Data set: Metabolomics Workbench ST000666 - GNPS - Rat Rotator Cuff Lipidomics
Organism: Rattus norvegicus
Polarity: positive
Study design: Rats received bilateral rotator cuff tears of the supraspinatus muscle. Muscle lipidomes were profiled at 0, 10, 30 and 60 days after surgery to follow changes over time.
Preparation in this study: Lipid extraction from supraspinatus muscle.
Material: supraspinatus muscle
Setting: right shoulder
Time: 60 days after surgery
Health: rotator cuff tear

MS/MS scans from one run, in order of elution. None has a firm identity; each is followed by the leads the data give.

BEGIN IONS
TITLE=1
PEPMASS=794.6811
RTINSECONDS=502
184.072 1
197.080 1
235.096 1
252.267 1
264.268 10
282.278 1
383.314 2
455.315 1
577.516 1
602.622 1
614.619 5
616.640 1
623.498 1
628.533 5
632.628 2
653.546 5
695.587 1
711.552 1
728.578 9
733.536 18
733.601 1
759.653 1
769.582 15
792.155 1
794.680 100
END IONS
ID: Mass differences fit C6H10O5 to 632.628, C6H12O6 to 614.619.

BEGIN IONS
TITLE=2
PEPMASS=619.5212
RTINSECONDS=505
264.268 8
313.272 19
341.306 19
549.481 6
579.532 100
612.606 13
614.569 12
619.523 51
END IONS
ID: Ion formula probably C37H72NaO5+.
Fragment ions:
- m/z 313.272 C19H37O3+
- m/z 341.306 C21H41O3+
- m/z 619.523 C37H72NaO5+ precursor

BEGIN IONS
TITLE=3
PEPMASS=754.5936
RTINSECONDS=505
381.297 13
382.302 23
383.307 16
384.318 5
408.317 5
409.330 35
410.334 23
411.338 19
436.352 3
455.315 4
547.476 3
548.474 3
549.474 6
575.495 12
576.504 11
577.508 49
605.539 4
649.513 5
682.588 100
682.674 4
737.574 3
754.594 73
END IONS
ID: Ion formula probably C47H80NO6+. A better scan would help confirm this.
Fragment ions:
- m/z 409.330 C25H45O4+
- m/z 577.508 C36H67NO4+•
- m/z 682.588 C45H78O4+•
- m/z 754.594 C47H80NO6+ precursor

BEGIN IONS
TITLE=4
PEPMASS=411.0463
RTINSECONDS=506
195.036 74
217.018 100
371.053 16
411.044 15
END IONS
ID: Tentative formulas, best first: C16H15N2O9S+ (86% of fragment height).

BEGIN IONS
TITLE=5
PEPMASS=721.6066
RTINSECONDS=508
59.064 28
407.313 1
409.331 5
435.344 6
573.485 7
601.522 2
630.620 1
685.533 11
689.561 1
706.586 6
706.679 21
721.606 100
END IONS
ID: The ion is C43H81N2O6+. This ion alone may not settle the call.

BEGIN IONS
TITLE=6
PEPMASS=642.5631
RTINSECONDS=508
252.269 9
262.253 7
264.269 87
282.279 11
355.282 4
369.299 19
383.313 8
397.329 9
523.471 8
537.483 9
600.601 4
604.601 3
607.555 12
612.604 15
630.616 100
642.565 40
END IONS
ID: Ion formula probably C38H76NO6+.
Fragment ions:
- m/z 252.269 C17H34N+
- m/z 262.253 C18H32N+
- m/z 264.269 C18H34N+
- m/z 282.279 C18H36NO+
- m/z 369.299 C22H41O4+
- m/z 383.313 C23H43O4+
- m/z 397.329 C24H45O4+
- m/z 523.471 C33H63O4+ loss of C5H13NO2
- m/z 642.565 C38H76NO6+ precursor

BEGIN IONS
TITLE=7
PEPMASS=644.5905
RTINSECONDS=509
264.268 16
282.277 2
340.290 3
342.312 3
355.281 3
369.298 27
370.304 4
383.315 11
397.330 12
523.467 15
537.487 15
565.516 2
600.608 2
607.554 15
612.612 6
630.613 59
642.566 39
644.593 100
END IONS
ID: Ion formula probably C40H79NNaO3+. A better scan would help confirm this. Much of the strong signal is not assigned to this ion.

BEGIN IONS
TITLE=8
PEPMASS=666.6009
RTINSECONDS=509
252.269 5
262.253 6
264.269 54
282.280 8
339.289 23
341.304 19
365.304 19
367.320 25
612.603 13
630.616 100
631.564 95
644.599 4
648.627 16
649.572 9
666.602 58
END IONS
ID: The ion is C41H80NO5+. Class: Glycerolipids.
Fragment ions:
- m/z 252.269 C17H34N+
- m/z 262.253 C18H32N+
- m/z 264.269 C18H34N+
- m/z 282.280 C18H36NO+
- m/z 339.289 C21H39O3+
- m/z 341.304 C21H41O3+
- m/z 365.304 C23H41O3+
- m/z 367.320 C23H43O3+
- m/z 631.564 C41H75O4+ loss of H2O + NH3
- m/z 666.602 C41H80NO5+ precursor

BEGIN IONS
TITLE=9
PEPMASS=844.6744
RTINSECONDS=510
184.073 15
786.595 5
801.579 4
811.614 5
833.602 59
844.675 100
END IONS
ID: Ion formula probably C48H95NO8P+.

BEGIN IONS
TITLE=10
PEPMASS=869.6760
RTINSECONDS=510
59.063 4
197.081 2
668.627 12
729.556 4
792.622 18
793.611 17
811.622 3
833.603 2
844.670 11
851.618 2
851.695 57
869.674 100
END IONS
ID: Ion formula probably C49H94N2O8P+. A better scan would help confirm this.

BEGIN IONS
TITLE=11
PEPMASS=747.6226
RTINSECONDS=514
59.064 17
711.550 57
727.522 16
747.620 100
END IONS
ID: The ion is C45H83N2O6+. This ion alone may not settle the call.

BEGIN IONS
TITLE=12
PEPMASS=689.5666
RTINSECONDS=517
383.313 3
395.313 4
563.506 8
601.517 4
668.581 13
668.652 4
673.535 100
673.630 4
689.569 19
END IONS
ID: Ion formula probably C43H77O6+. A better scan would help confirm this.

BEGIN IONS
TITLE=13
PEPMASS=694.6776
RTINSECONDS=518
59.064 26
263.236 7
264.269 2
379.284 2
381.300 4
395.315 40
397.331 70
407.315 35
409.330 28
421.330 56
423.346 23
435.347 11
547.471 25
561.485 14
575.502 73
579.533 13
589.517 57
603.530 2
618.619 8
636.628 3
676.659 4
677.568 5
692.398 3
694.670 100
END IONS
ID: Reads as inorganic or metal-containing ion. A better scan would help confirm this.

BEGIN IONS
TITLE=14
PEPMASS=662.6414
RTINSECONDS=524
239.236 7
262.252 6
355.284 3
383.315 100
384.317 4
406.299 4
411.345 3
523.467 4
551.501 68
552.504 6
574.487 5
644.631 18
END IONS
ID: The ion is C43H84NO3+.

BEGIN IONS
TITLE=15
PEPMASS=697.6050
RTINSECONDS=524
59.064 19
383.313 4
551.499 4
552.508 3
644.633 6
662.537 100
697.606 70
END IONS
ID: The ion is C41H81N2O6+. This ion alone may not settle the call. Much of the strong signal is not assigned to this ion.

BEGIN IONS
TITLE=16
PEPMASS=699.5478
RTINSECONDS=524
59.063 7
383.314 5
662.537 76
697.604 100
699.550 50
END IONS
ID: Ion formula probably C42H76NaO6+. This ion alone may not settle the call. Much of the strong signal is not assigned to this ion.

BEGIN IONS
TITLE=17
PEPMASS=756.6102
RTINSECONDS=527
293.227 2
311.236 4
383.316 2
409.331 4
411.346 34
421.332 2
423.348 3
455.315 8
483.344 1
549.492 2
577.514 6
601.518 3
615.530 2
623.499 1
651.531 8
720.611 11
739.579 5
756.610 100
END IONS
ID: Ion formula probably C47H82NO6+.
Fragment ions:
- m/z 293.227 C22H29+
- m/z 311.236 C22H31O+
- m/z 383.316 C23H43O4+
- m/z 409.331 C25H45O4+
- m/z 411.346 C25H47O4+
- m/z 421.332 C26H45O4+
- m/z 423.348 C26H47O4+
- m/z 455.315 C29H43O4+
- m/z 483.344 C31H47O4+
- m/z 601.518 C39H69O4+ loss of C8H13NO2
- m/z 651.531 C43H71O4+ loss of C4H11NO2
- m/z 756.610 C47H82NO6+ precursor

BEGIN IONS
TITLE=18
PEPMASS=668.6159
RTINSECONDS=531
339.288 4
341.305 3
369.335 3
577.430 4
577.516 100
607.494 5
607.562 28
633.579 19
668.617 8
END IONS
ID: The ion is C41H82NO5+. Much of the strong signal is not assigned to this ion.

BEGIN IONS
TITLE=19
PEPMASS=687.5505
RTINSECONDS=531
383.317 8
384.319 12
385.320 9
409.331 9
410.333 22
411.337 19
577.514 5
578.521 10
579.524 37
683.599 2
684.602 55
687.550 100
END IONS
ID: The ion is C41H76NaO6+. A better scan would help confirm this.
